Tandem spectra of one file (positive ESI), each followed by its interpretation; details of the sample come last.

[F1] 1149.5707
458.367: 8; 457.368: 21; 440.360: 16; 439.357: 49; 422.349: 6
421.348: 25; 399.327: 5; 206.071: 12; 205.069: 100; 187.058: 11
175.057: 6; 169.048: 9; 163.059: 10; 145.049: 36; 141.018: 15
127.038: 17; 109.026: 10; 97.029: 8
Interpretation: Tentatively CC(=O)OC1C(OC2OC(C)C(O)C(O)C2O)C(C)(C)CC2C3=CCC4C5(C)CCC(OC6OC(C(=O)O)C(O)C(OC7OC(CO)C(O)C7O)C6OC6OC(CO)C(O)C(O)C6O)C(C)(C)C5CCC4(C)C3(C)CC(O)C21CO or a related isomer (C55H88O25, [M+H]+). Eluted at 4.1 min.
Peak formulas, by exact mass: 439.357 C30H47O2+; 421.348 C23H49O6+; 205.069 C8H13O6+; 187.058 C8H11O5+; 169.048 C8H9O4+; 163.059 C6H11O5+; 145.049 C6H9O4+; 141.018 C6H5O4+; 127.038 C6H7O3+

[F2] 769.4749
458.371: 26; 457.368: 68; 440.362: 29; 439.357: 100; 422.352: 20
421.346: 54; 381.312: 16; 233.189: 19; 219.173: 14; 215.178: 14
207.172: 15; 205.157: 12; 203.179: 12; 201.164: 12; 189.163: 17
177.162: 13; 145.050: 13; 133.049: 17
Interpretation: C41H69O13+; most likely C41H68O13 as [M+H]+. No structure assigned. Eluted at 5.1 min.
Peak formulas, by exact mass: 421.346 C30H45O+; 381.312 C27H41O+; 233.189 C16H25O+; 219.173 C15H23O+; 215.178 C16H23+; 207.172 C14H23O+; 205.157 C14H21O+; 203.179 C15H23+; 189.163 C14H21+; 177.162 C13H21+; 145.050 C6H9O4+; 133.049 C5H9O4+

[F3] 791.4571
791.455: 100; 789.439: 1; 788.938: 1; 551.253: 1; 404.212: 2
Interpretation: Composition C41H68NaO13+; not identified further. Another ion of the same compound would help confirm this. Eluted at 5.1 min.

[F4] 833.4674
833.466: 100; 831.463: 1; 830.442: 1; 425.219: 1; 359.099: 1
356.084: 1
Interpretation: Composition C43H70NaO14+; not identified further. Another ion of the same compound would help confirm this. Eluted at 5.3 min.

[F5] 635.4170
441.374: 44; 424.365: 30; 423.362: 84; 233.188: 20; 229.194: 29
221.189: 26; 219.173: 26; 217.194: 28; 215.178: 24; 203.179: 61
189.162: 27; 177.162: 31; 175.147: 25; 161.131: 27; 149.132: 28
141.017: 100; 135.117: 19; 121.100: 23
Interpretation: C36H59O9+; most likely C36H58O9 as [M+H]+. No structure assigned. Eluted at 5.7 min.
Structure candidates for C36H58O9 [M+H]+, most likely first: soyasapogenol B 3-O-beta-glucuronide, CC1(C)CC(O)C2(C)CCC3(C)C(=CCC4C5(C)CCC(OC6OC(C(=O)O)C(O)C(O)C6O)C(C)(CO)C5CCC43C)C2C1: 0.17; none of these: 0.83
Peak formulas, by exact mass: 423.362 C30H47O+; 233.188 C16H25O+; 229.194 C17H25+; 221.189 C15H25O+; 219.173 C15H23O+; 217.194 C16H25+; 215.178 C16H23+; 203.179 C15H23+; 189.162 C14H21+; 177.162 C13H21+; 175.147 C13H19+; 161.131 C12H17+; 149.132 C11H17+; 141.017 C6H5O4+; 121.100 C9H13+

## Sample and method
Sample origin: Mus musculus
Instrument: maXis
Sample metadata: latitude and longitude as deposited: 34.15 N, 118.14 W; extract: 50% methanol; method: C18 UHPLC maXis positive; genotype: TH-Cre; material: fecal pellet; time: post-injection day 9; treatment: control (no stimulation)
Title: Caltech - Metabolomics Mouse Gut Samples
